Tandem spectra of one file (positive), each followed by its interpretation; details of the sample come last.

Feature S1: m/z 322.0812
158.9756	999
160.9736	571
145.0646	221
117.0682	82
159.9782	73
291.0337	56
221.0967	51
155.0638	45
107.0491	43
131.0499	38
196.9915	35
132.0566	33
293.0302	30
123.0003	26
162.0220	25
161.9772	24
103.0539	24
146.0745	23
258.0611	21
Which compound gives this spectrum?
Reads as metal adduct ion. RT = 270 s

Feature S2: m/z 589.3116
466.2336	999
467.2323	427	C30H31N2O3+
464.2218	239	C31H30NO3+
589.3062	188
465.2229	179	C28H33O6+
343.1315	165	C23H19O3+
450.2014	84
468.2508	72
299.1368	54
126.0933	51
180.0993	45
505.2503	41
159.1181	39
428.1635	34
464.1745	34
586.2664	34
445.0796	32
87.1007	32
320.1423	32
217.0514	31
449.2277	31
407.2140	30
137.0631	30
264.0976	30
321.0699	29
345.1456	29
Best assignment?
Ion C33H41N4O6+, likely [M+H]+ of C33H40N4O6; structure open. A better scan would help confirm this. RT = 274 s

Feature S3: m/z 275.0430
158.9762	999	C7H5Cl2+
160.9736	542
123.0001	141	C7H4Cl+
129.0695	99	C10H9+
128.0621	78
159.9796	65
124.0071	51
124.9967	34
91.0550	32
205.1016	28
132.9611	25
161.9769	24
99.0008	23
130.0737	20
Identity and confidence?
Ion formula probably C16H13Cl2+. RT = 280 s

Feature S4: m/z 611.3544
293.1866	999
168.1021	978	C9H14NO2+
275.1768	378
150.0910	315	C9H12NO+
180.1024	259	C10H14NO2+
294.1924	176
301.1581	121	C22H21O+
108.0808	117	C7H10N+
151.0949	112
276.1789	99
169.1037	79
277.1667	59
166.0876	43
213.1715	41
367.1862	40
116.0076	39
529.2037	39
126.0899	36
344.1806	36
482.2757	36
211.1334	36
486.2360	36
434.4203	34
303.1688	33
186.0690	32
297.1441	32
305.1539	32
593.3362	32
Which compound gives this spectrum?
Ion C33H47N4O7+, likely [M+H]+ of C33H46N4O7; structure open. RT = 288 s

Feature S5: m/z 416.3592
161.1321	999	C12H17+
398.3418	659	C27H44NO+
273.2206	628	C19H29O+
255.2080	587	C19H27+
399.3442	376
119.0852	211	C9H11+
274.2240	198
162.1339	180
107.0860	170	C8H11+
173.1304	160	C13H17+
159.1167	151	C12H15+
135.1174	149	C10H15+
215.1802	141	C16H23+
147.1165	136	C11H15+
95.0852	128	C7H11+
105.0688	128	C8H9+
145.1001	123	C11H13+
126.1257	121	C8H16N+
124.1147	116
190.0340	116
114.0914	112	C6H12NO+
149.1324	109	C11H17+
133.0995	108	C10H13+
240.1817	93
187.1046	79
199.1461	77	C15H19+
121.1002	76	C9H13+
174.1368	74
What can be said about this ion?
Likely Tomatidine, CC1CCC2(NC1)OC1CC3C4CCC5CC(O)CCC5(C)C4CCC3(C)C1C2C (C27H45NO2, [M+H]+). RT = 302 s.
Candidates for C27H45NO2 [M+H]+, with the chance of each: Tomatidine, CC1CCC2(NC1)OC1CC3C4CCC5CC(O)CCC5(C)C4CCC3(C)C1C2C 86% | none of these 14%

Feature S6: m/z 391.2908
355.2635	999	C24H35O2+
147.1172	969	C11H15+
161.1324	962	C12H17+
215.1794	852	C16H23+
309.2578	772	C23H33+
145.1014	719	C11H13+
327.2680	715	C23H35O+
199.1488	692	C15H19+
107.0856	679	C8H11+
119.0859	642	C9H11+
201.1635	612	C15H21+
159.1171	592	C12H15+
133.1014	584	C10H13+
213.1637	557	C16H21+
105.0699	517	C8H9+
337.2526	489	C24H33O+
121.1014	480	C9H13+
149.1322	373	C11H17+
187.1479	360	C14H19+
109.1009	358	C8H13+
131.0851	354	C10H11+
135.1170	347	C10H15+
185.1328	346	C14H17+
173.1326	337	C13H17+
93.0703	312	C7H9+
95.0860	298	C7H11+
227.1794	260	C17H23+
175.1486	258	C13H19+
What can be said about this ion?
Ion C24H39O4+, likely [M+H]+ of C24H38O4; structure open. RT = 327 s.
Candidates for C24H38O4 [M+H]+, with the chance of each: 3alpha,12beta-Dihydroxy-5beta-chol-9(11)-en-24-oic Acid, CC(CCC(=O)O)C1CCC2C3CCC4CC(O)CCC4(C)C3=CC(O)C12C 30% | 7beta-Hydroxy-12-oxo-5beta-cholan-24-oic Acid, CC(CCC(=O)O)C1CCC2C3C(O)CC4CCCCC4(C)C3CC(=O)C12C 8% | 3a,7k-chenodeoxy-cholic-acid, CC(CCC(=O)O)C1CCC2C3C(=O)CC4CC(O)CCC4(C)C3CCC12C 5% | CC(CC(O)C(=O)O)C1CCC2C3CCC4CCCCC4(C)C3CC(=O)C12C 4% | none of these 53%

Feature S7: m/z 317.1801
179.0698	999	C10H11O3+
133.0641	955	C9H9O+
162.0670	315
105.0691	280	C8H9+
161.0598	245	C10H9O2+
317.1763	198	C19H25O4+ precursor
134.0709	198
219.1016	172	C13H15O3+
91.0532	166	C7H7+
151.0749	164	C9H11O2+
79.0549	148	C6H7+
149.0564	137
135.0794	113	C9H11O+
106.0761	102
191.1083	90
180.0754	88
103.0552	84	C8H7+
93.0691	78	C7H9+
212.0418	70
147.0799	65	C10H11O+
159.0822	65
165.0697	65	C13H9+
175.1112	63	C12H15O+
145.1018	59	C11H13+
144.0948	57
307.1325	57
81.0705	54	C6H9+
119.0843	53	C9H11+
Identity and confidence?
Ion C19H25O4+, likely [M+H]+ of C19H24O4; structure open. RT = 333 s

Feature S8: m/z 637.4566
319.2270	999	C20H31O3+
273.2221	277	C19H29O+
320.2320	189
301.2166	167	C20H29O2+
255.2109	138	C19H27+
274.2263	124
121.1016	68	C9H13+
302.2200	51
256.2143	45
283.2095	43
109.1007	40
165.1285	34
259.2076	27
147.1175	26
337.2383	25
321.2370	24
Identity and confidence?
Ion formula probably C40H61O6+. A better scan would help confirm this. RT = 356 s.
Candidates for C20H30O3 [2M+H]+, with the chance of each: Steviol, C=C1CC23CCC4C(C)(C(=O)O)CCCC4(C)C2CCC1(O)C3 17% | C=CC1(C)CCC2C(C1)C(=O)CC1C(C)(C(=O)O)CCCC21C 7% | none of these 76%

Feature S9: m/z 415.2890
413.2371	999
357.2806	473	C24H37O2+
358.2827	427
135.1173	382	C10H15+
161.1321	297	C12H17+
395.2266	295
109.1010	219	C8H13+
95.0846	218	C7H11+
396.2315	212
133.1000	205	C10H13+
105.0689	192	C8H9+
119.0851	180	C9H11+
121.1028	179
147.1171	173	C11H15+
149.1323	173	C11H17+
215.1803	171	C16H23+
107.0848	135	C8H11+
221.1552	132
275.2027	120
81.0703	118	C6H9+
197.1311	115	C15H17+
145.1052	112
189.1674	111
243.2120	100	C18H27+
163.1465	98	C12H19+
175.1499	98
213.1564	97
93.0690	89	C7H9+
Identity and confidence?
Ion formula probably C26H39O4+. May be an in-source fragment. RT = 359 s

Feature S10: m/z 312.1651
169.0646	999	C12H9O+
141.0696	921	C11H9+
197.0578	238
131.0464	206
227.0734	159	C11H15O3S+
103.0549	153	C8H7+
170.0722	126
159.0421	113	C10H7O2+
138.0914	91	C8H12NO+
185.0599	87	C9H13O2S+
112.0756	78	C6H10NO+
187.0757	76	C9H15O2S+
142.0742	73
115.0533	69	C9H7+
199.0747	67
151.0995	65
95.0860	65	C7H11+
121.1010	48	C9H13+
253.0994	48
What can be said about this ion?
Ion formula probably C16H26NO3S+. RT = 363 s

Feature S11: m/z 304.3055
91.0541	999	C7H7+
212.2376	403	C14H30N+
212.0404	150
277.0025	123
92.0571	115
275.0010	113
276.0264	32
65.0383	32
What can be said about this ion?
Ion formula probably C21H38N+. RT = 380 s

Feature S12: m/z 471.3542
155.0104	999
175.1491	794	C13H19+
317.2113	777	C20H29O3+
235.1658	728	C15H23O2+
149.0941	403	C10H13O+
173.0202	376
189.1643	371	C14H21+
98.9861	369
271.2044	335	C19H27O+
407.3347	322
93.0687	288	C7H9+
425.3376	278	C29H45O2+
217.1580	271	C15H21O+
201.1596	239
107.0861	217	C8H11+
96.0902	210
161.1350	208
213.1666	200
245.1925	198
121.1005	193	C9H13+
200.1530	188
150.1003	181
205.1560	181	C14H21O+
245.1552	176	C16H21O2+
264.1644	173
109.0999	171	C8H13+
221.1533	168	C14H21O2+
163.1499	166
Which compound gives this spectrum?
Likely enoxolone, CC1(C(=O)O)CCC2(C)CCC3(C)C(=CC(=O)C4C5(C)CCC(O)C(C)(C)C5CCC43C)C2C1 (C30H46O4, [M+H]+). A better scan would help confirm this. RT = 410 s.
Candidates for C30H46O4 [M+H]+, with the chance of each: enoxolone, CC1(C(=O)O)CCC2(C)CCC3(C)C(=CC(=O)C4C5(C)CCC(O)C(C)(C)C5CCC43C)C2C1 75% | none of these 25%

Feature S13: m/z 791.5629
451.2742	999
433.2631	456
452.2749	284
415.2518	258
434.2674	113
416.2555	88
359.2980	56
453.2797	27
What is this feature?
The ion is C48H80KO6+. This ion alone may not settle the call. RT = 416 s

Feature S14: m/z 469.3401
189.1636	999	C14H21+
217.1584	889	C15H21O+
317.2085	875	C20H29O3+
339.2258	636
423.3222	504	C29H43O2+
119.0852	435	C9H11+
235.1685	367	C15H23O2+
321.2126	358
233.1501	354	C15H21O2+
205.1606	348
121.1012	344	C9H13+
147.1167	338	C11H15+
318.2155	311
175.1473	305	C13H19+
109.1017	298	C8H13+
133.1006	294	C10H13+
357.2270	288
263.1634	282	C16H23O3+
149.0951	271	C10H13O+
161.1318	265	C12H17+
405.3185	255
340.2245	253
245.1944	245
135.0790	230	C9H11O+
424.3360	228
187.1451	226	C14H19+
135.1170	218	C10H15+
177.1312	214
What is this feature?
[M+H]+ of C30H44O4; probably 3-oxoglycyrrhetinic acid, CC1(C(=O)O)CCC2(C)CCC3(C)C(=CC(=O)C4C5(C)CCC(=O)C(C)(C)C5CCC43C)C2C1 or a near isomer. RT = 431 s.
Candidates for C30H44O4 [M+H]+, with the chance of each: 3-oxoglycyrrhetinic acid, CC1(C(=O)O)CCC2(C)CCC3(C)C(=CC(=O)C4C5(C)CCC(=O)C(C)(C)C5CCC43C)C2C1 49% | CC1(C(=O)O)CCC2(C)CCC3(C)C(=CC(=O)C4C3(C)CCC35CC3(C)C(O)CCC45C)C2C1 9% | CC1(C(=O)O)CCC2(C)CCC3(C)C(=CC(=O)C4C5(C)CC6OC6C(C)(C)C5CCC43C)C2C1 6% | CC1CCC2(C(=O)O)CCC3(C)C(C(=O)C=C4C5(C)CCC(=O)C(C)(C)C5CCC43C)C2C1C 6% | CC1(C(=O)O)CCC2(C)CCC3(C)C(=CC(=O)C4C5(C)C(O)C=CC(C)(C)C5CCC43C)C2C1 5% | none of these 25%

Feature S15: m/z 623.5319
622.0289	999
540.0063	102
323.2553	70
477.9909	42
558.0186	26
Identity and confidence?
Ion formula probably C36H72NaO6+. A better scan would help confirm this. Much of the strong signal is not assigned to this ion. RT = 431 s

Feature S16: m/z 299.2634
81.0703	999	C6H9+
95.0855	793	C7H11+
79.0542	564	C6H7+
67.0537	486	C5H7+
71.0862	459	C5H11+
123.1175	385	C9H15+
109.1003	366	C8H13+
107.0849	335	C8H11+
133.1007	323	C10H13+
141.1256	230	C9H17O+
93.0701	195	C7H9+
91.0541	188	C7H7+
105.0689	171	C8H9+
97.1017	137	C7H13+
83.0854	93	C6H11+
119.0870	92
121.1027	92
135.1149	84	C10H15+
85.0666	80
69.0708	79	C5H9+
97.0642	72	C6H9O+
147.1162	67	C11H15+
77.0381	59	C6H5+
169.1607	58
96.0874	56
151.1131	54
82.0733	53
137.1318	49	C10H17+
Annotation?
Tentatively the lipid FA 18:1;O (C18H34O3, [M+H]+). RT = 440 s

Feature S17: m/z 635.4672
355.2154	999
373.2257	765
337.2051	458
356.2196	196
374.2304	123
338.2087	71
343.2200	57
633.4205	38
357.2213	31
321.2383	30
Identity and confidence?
Ion formula probably C36H68KO6+. This ion alone may not settle the call. Much of the strong signal is not assigned to this ion. RT = 442 s

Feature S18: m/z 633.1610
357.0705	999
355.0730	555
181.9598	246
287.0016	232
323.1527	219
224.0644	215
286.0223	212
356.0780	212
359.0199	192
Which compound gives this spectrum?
Reads as siloxane background ion. A better scan would help confirm this. RT = 539 s

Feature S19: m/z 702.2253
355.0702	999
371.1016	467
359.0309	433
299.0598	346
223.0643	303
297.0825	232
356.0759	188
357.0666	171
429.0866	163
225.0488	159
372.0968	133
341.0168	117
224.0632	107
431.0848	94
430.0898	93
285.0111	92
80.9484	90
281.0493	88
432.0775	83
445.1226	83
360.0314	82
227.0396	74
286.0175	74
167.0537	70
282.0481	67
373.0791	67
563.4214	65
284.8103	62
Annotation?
Reads as siloxane background ion. RT = 572 s

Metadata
Source: Homo sapiens
Mass spectrometer: maXis
Study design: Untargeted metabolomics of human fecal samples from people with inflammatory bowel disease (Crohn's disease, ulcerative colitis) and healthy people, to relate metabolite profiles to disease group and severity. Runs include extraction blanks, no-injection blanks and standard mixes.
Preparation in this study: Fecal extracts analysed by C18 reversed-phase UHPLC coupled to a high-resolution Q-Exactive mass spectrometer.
This injection: material: feces; clinical group: ulcerative colitis
Data set: IBD Severity Part 2 Human Samples
Repository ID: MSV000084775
